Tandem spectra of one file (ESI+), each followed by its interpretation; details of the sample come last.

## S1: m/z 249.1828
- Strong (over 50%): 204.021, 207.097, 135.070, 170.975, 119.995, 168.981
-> Best ion formula, uncertain: C14H26NaO2+. This ion alone may not settle the call. Some main peaks are unassigned, so the spectrum may be mixed. RT = 398 s

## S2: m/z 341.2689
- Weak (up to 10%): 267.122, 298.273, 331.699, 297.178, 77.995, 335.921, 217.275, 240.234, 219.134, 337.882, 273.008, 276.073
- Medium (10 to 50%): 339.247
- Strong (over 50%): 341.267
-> Best ion formula, uncertain: C18H38NaO4+. This ion alone may not settle the call. RT = 409 s

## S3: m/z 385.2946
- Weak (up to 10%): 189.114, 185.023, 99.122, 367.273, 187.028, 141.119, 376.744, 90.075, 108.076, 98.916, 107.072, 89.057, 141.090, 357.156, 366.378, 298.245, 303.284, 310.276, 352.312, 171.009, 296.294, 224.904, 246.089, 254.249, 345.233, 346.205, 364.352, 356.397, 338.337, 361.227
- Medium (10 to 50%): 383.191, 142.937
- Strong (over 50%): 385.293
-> Best ion formula, uncertain: C20H42NaO5+. This ion alone may not settle the call. RT = 406 s

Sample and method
Organism or sample type: Homo sapiens
Instrument: maXis
Sample metadata: material: hand skin swab; extract: ethanol-water (1:1); clinical group: healthy; method: C18 reverse phase, ESI positive, maXis
Study: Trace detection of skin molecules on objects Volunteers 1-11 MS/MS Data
